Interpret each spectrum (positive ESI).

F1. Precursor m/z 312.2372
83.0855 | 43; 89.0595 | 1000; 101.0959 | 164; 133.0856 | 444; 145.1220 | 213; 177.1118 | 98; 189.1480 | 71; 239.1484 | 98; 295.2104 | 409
[M+NH4]+ of C14H30O6, probably 2-[2-[2-[2-(2-butoxyethoxy)ethoxy]ethoxy]ethoxy]ethanol, CCCCOCCOCCOCCOCCOCCO. Class: Organooxygen compounds. It comes off at 5.8 min.
Annotated peaks: 295.2104: C14H31O6+ (NH3 lost) | 239.1484: C10H23O6+ (C4H11N lost) | 145.1220: C8H17O2+ (C6H17NO4 lost) | 101.0959: C6H13O+ | 89.0595: C4H9O2+ | 83.0855: C6H11+
Possible structures for C14H30O6 [M+NH4]+ (probability): 2-[2-[2-[2-(2-butoxyethoxy)ethoxy]ethoxy]ethoxy]ethanol, CCCCOCCOCCOCCOCCOCCO 73% | none of these 27%

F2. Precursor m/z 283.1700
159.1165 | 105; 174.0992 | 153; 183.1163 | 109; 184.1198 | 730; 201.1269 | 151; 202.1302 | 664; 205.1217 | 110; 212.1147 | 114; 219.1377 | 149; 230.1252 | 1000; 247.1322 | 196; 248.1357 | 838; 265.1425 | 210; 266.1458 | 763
Ion formula probably C19H23O2+. Possibly formed in the source. Much of the strong signal is not assigned to this ion. It comes off at 5.9 min.

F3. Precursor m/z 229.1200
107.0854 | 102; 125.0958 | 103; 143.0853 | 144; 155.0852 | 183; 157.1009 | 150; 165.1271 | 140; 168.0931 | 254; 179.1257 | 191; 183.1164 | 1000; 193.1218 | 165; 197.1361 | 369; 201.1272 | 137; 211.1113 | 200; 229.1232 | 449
Ion formula C13H18NaO2+; adduct and structure open. Another ion of the same compound would help confirm this. It comes off at 5.9 min.

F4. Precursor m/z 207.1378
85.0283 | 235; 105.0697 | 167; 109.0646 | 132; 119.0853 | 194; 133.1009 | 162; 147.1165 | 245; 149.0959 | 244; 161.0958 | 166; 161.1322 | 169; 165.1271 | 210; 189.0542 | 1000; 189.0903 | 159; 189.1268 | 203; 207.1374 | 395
Ion formula C13H19O2+; adduct and structure open. It comes off at 5.9 min.
Annotated peaks: 207.1374: precursor | 189.1268: C13H17O+ (H2O lost) | 165.1271: C11H17O+ (C2H2O lost) | 161.1322: C12H17+ (CH2O2 lost) | 161.0958: C11H13O+ (C2H6O lost) | 149.0959: C10H13O+ (C3H6O lost) | 147.1165: C11H15+ (C2H4O2 lost) | 119.0853: C9H11+ (C4H8O2 lost) | 109.0646: C7H9O+ (C6H10O lost) | 105.0697: C8H9+ (C5H10O2 lost) | 85.0283: C4H5O2+ (C9H14 lost)

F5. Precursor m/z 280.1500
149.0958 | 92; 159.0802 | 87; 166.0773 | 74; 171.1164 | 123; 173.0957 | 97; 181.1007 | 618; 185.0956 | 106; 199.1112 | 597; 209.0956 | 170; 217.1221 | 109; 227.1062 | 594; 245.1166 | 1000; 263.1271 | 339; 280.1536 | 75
No confident match or formula. It comes off at 5.9 min.

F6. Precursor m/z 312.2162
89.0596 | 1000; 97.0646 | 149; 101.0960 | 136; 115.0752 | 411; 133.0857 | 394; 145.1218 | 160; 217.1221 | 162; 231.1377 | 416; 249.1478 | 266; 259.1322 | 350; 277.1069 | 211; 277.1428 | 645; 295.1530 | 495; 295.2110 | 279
Small ions: 145.1218 C8H17O2+, 115.0752 C6H11O2+, 101.0960 C6H13O+, 97.0646 C6H9O+, 89.0596 C4H9O2+. Commonly read as 89.0596 (polyethylene glycol unit), though other structures fit. It comes off at 5.9 min.

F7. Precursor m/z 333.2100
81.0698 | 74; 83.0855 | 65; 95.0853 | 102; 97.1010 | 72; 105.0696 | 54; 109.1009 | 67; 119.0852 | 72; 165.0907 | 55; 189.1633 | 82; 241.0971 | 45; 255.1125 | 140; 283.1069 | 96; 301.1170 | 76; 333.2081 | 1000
Small ions: 119.0852 C9H11+, 109.1009 C8H13+, 105.0696 C8H9+, 97.1010 C7H13+, 95.0853 C7H11+, 83.0855 C6H11+, 81.0698 C6H9+. It comes off at 6.0 min.

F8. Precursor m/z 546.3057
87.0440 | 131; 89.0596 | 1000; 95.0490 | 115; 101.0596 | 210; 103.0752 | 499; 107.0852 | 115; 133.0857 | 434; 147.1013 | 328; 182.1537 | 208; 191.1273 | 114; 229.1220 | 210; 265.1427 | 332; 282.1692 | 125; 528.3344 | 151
Ion formula probably C30H44NO8+. It comes off at 6.0 min.
Annotated peaks: 282.1692: C15H24NO4+ | 265.1427: C15H21O4+ | 229.1220: C15H17O2+ | 191.1273: C9H19O4+ | 182.1537: C11H20NO+ | 147.1013: C7H15O3+ | 107.0852: C8H11+ | 103.0752: C5H11O2+ | 101.0596: C5H9O2+ | 95.0490: C6H7O+ | 87.0440: C4H7O2+

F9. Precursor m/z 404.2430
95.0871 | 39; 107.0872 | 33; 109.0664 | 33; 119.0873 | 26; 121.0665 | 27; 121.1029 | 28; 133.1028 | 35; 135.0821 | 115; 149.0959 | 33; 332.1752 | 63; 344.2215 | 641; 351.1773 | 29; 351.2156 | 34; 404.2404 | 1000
Ion formula C23H34NO5+; adduct and structure open. A better scan would help confirm this. It comes off at 6.1 min.
Annotated peaks: 404.2404: precursor | 351.2156: C20H31O5+ (C3H3N lost) | 344.2215: C21H30NO3+ (C2H4O2 lost) | 149.0959: C10H13O+
Possible structures (probability): CC(=O)OC1CCC2(C)C(=CC(=O)NC3C2CCC2(C)C3CCC23OCCO3)C1 as [M+H]+ 11% | Epoxideoxycorticosterone acetate, CC(=O)OCC(=O)C12OC1CC1C3CCC4=CC(=O)CCC4(C)C3CCC12C as [M+NH4]+ 5% | none of these 84%

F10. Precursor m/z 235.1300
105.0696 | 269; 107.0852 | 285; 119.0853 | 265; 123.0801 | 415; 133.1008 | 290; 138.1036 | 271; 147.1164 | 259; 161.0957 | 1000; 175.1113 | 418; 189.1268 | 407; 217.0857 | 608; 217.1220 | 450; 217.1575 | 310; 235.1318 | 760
Small ions: 123.0801 C8H11O+, 107.0852 C8H11+. It comes off at 6.1 min.

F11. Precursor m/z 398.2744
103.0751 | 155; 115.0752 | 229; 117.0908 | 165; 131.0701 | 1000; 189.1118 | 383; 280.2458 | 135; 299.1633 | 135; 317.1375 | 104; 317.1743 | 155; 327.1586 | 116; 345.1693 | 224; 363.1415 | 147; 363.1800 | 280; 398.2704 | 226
Likely formula C18H36O8 ([M+NH4]+, ion C18H40NO8+). It comes off at 6.1 min.
Annotated peaks: 398.2704: precursor | 189.1118: C9H17O4+ | 131.0701: C6H11O3+ | 117.0908: C6H13O2+ | 115.0752: C6H11O2+ | 103.0751: C5H11O2+

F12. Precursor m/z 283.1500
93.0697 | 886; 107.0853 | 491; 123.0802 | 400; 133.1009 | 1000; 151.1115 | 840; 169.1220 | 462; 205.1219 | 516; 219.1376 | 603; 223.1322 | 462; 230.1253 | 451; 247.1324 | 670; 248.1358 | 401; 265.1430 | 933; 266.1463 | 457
Small ions: 169.1220 C10H17O2+, 107.0853 C8H11+, 93.0697 C7H9+. It comes off at 6.1 min.

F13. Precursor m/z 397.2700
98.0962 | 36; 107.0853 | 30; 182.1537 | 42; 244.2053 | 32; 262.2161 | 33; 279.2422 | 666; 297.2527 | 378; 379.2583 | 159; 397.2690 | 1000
Likely formula C21H36N2O5 ([M+H]+, ion C21H37N2O5+). It comes off at 6.2 min.
Annotated peaks: 397.2690: precursor | 379.2583: C21H35N2O4+ (H2O lost) | 297.2527: C17H33N2O2+ (C4H4O3 lost) | 279.2422: C17H31N2O+ (C4H6O4 lost) | 262.2161: C17H28NO+ (C4H9NO4 lost) | 244.2053: C17H26N+ (C4H11NO5 lost) | 182.1537: C11H20NO+ | 107.0853: C8H11+ | 98.0962: C6H12N+

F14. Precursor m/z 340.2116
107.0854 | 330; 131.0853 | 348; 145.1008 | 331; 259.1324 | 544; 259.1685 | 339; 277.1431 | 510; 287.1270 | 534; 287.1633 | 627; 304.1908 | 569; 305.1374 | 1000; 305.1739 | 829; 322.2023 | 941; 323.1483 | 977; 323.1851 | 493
Ion formula probably C18H30NO5+. It comes off at 6.2 min.
Annotated peaks: 323.1851: C18H27O5+ (NH3 lost) | 305.1739: C18H25O4+ (H2O + NH3 lost) | 304.1908: C18H26NO3+ (2 H2O lost) | 287.1633: C18H23O3+ (2 H2O + NH3 lost) | 277.1431: C16H21O4+ (C2H9NO lost) | 259.1685: C17H23O2+ (CH7NO3 lost) | 259.1324: C16H19O3+ (C2H11NO2 lost) | 131.0853: C10H11+ | 107.0854: C8H11+

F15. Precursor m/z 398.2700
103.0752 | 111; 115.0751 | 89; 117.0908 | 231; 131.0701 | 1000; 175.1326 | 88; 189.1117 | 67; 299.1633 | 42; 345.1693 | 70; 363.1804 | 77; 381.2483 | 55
Ion formula probably C25H36NO3+. Possibly formed in the source. It comes off at 6.2 min.
Annotated peaks: 299.1633: C19H23O3+ (C6H13N lost) | 175.1326: C9H19O3+ | 131.0701: C6H11O3+ | 117.0908: C6H13O2+ | 115.0751: C6H11O2+ | 103.0752: C5H11O2+

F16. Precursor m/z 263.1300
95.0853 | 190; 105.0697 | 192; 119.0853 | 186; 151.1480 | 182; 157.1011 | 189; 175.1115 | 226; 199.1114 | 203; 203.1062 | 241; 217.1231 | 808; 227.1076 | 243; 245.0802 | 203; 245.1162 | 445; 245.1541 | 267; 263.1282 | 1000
Neutral losses: 2 H2O to 227.1076. Small ions: 157.1011 C12H13+, 151.1480 C11H19+, 119.0853 C9H11+, 105.0697 C8H9+, 95.0853 C7H11+. It comes off at 6.3 min.

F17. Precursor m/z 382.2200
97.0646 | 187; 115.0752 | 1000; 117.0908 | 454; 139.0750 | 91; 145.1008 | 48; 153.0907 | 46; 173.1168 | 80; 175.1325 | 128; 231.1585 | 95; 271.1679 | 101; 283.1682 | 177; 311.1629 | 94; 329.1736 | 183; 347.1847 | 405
Small ions: 173.1168 C9H17O3+, 117.0908 C6H13O2+, 115.0752 C6H11O2+, 97.0646 C6H9O+. It comes off at 6.3 min.

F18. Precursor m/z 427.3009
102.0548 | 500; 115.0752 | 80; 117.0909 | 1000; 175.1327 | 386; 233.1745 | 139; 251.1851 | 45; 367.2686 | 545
Small ions: 117.0909 C6H13O2+, 115.0752 C6H11O2+, 102.0548 C4H8NO2+. Ranked ion formulas (unconfirmed): C19H43N2O8+ (score 0.20, explains 100%). It comes off at 6.5 min.

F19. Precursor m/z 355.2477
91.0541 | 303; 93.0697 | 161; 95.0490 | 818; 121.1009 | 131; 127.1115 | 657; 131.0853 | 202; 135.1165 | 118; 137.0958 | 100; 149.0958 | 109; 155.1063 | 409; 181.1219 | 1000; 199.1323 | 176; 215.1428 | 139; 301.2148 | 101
Ion formula probably C20H35O5+. It comes off at 6.6 min.
Annotated peaks: 301.2148: C20H29O2+ (3 H2O lost) | 199.1323: C11H19O3+ (C9H16O2 lost) | 181.1219: C11H17O2+ (C9H18O3 lost) | 155.1063: C9H15O2+ | 149.0958: C10H13O+ | 137.0958: C9H13O+ | 135.1165: C10H15+ | 131.0853: C10H11+ | 127.1115: C8H15O+ | 95.0490: C6H7O+ | 93.0697: C7H9+ | 91.0541: C7H7+

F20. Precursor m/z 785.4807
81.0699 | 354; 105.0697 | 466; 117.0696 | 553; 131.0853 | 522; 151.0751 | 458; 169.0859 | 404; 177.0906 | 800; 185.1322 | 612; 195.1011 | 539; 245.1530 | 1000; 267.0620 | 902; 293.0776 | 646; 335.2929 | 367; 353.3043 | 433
Small ions: 169.0859 C9H13O3+, 151.0751 C9H11O2+, 131.0853 C10H11+, 117.0696 C9H9+, 105.0697 C8H9+, 81.0699 C6H9+. It comes off at 6.7 min.

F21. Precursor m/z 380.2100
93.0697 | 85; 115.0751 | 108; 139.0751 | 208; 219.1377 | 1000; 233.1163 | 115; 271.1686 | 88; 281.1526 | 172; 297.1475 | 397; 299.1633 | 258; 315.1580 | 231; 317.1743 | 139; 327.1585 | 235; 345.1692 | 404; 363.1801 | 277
Small ions: 139.0751 C8H11O2+, 115.0751 C6H11O2+, 93.0697 C7H9+. It comes off at 6.8 min.

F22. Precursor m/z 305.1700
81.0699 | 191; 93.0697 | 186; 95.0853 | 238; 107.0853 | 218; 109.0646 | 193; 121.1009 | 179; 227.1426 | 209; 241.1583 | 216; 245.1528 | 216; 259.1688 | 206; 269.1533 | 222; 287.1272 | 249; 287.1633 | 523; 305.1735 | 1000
Small ions: 109.0646 C7H9O+, 107.0853 C8H11+, 95.0853 C7H11+, 93.0697 C7H9+, 81.0699 C6H9+. It comes off at 6.8 min.

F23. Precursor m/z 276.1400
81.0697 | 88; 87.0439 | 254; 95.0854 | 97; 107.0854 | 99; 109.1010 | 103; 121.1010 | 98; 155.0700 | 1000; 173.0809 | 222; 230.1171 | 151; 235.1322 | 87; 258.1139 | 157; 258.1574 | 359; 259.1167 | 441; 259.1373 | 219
Small ions: 109.1010 C8H13+, 107.0854 C8H11+, 95.0854 C7H11+, 81.0697 C6H9+. It comes off at 6.8 min.

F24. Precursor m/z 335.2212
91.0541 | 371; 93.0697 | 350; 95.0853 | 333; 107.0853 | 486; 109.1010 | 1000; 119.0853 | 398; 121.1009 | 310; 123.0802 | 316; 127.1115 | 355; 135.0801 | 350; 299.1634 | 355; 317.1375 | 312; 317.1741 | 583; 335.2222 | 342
Likely formula C20H30O4 ([M+H]+, ion C20H31O4+). It comes off at 6.8 min.
Annotated peaks: 335.2222: precursor | 135.0801: C9H11O+ | 127.1115: C8H15O+ | 123.0802: C8H11O+ | 119.0853: C9H11+ | 109.1010: C8H13+ | 107.0853: C8H11+ | 95.0853: C7H11+ | 93.0697: C7H9+ | 91.0541: C7H7+

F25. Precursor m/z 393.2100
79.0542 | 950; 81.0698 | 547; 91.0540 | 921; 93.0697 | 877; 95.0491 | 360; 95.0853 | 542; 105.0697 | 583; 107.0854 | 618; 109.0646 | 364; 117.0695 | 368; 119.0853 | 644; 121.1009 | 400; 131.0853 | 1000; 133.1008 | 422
Small ions: 131.0853 C10H11+, 119.0853 C9H11+, 117.0695 C9H9+, 109.0646 C7H9O+, 107.0854 C8H11+, 105.0697 C8H9+, 95.0853 C7H11+, 95.0491 C6H7O+, 93.0697 C7H9+, 91.0540 C7H7+, 81.0698 C6H9+, 79.0542 C6H7+. Commonly read as 91.0540 (benzyl or tropylium), though other structures fit. It comes off at 6.8 min.

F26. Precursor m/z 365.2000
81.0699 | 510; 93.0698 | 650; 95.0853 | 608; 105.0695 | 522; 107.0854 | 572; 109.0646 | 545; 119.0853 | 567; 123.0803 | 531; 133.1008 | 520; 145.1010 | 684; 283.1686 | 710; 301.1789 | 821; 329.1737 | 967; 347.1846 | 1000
Likely calcium adduct ion: CaC16H36NO3Cl+. A better scan would help confirm this. It comes off at 6.9 min.

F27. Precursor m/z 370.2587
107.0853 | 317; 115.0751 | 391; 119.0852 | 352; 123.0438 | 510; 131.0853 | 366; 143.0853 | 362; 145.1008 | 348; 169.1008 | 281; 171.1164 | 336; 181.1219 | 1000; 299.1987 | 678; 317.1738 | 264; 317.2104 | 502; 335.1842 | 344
Likely formula C20H32O5 ([M+NH4]+, ion C20H36NO5+). It comes off at 6.9 min.
Annotated peaks: 317.2104: C20H29O3+ (2 H2O + NH3 lost) | 181.1219: C11H17O2+ (C9H19NO3 lost) | 171.1164: C13H15+ (C7H21NO5 lost) | 169.1008: C13H13+ | 143.0853: C11H11+ | 131.0853: C10H11+ | 123.0438: C7H7O2+ | 119.0852: C9H11+ | 115.0751: C6H11O2+ | 107.0853: C8H11+

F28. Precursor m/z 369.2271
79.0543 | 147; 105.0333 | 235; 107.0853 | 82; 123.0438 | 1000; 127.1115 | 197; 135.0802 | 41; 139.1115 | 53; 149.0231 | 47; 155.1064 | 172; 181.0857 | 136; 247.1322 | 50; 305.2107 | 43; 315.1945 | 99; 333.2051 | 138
Ion formula probably C20H33O6+. It comes off at 6.9 min.
Annotated peaks: 333.2051: C20H29O4+ (2 H2O lost) | 315.1945: C20H27O3+ (3 H2O lost) | 305.2107: C19H29O3+ (CH2O2 + H2O lost) | 181.0857: C10H13O3+ (C10H20O3 lost) | 155.1064: C9H15O2+ | 149.0231: C8H5O3+ | 139.1115: C9H15O+ | 135.0802: C9H11O+ | 127.1115: C8H15O+ | 123.0438: C7H7O2+ | 107.0853: C8H11+ | 105.0333: C7H5O+ | 79.0543: C6H7+

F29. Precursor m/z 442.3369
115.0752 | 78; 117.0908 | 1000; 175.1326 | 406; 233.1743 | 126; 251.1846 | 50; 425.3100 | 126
[M+NH4]+ of C21H44O8, probably PPG (7), CC(O)COC(C)COC(C)COC(C)COC(C)COC(C)COC(C)CO. Class: Organooxygen compounds. It comes off at 7.0 min.
Annotated peaks: 425.3100: C21H45O8+ (NH3 lost) | 251.1846: C12H27O5+ (C9H21NO3 lost) | 233.1743: C12H25O4+ | 175.1326: C9H19O3+ | 117.0908: C6H13O2+ | 115.0752: C6H11O2+
Possible structures for C21H44O8 [M+NH4]+ (probability): PPG (7), CC(O)COC(C)COC(C)COC(C)COC(C)COC(C)COC(C)CO 76% | CC(O)COCC(C)OCC(C)OCC(C)OCC(C)OCC(C)OCC(C)O 4% | none of these 20%
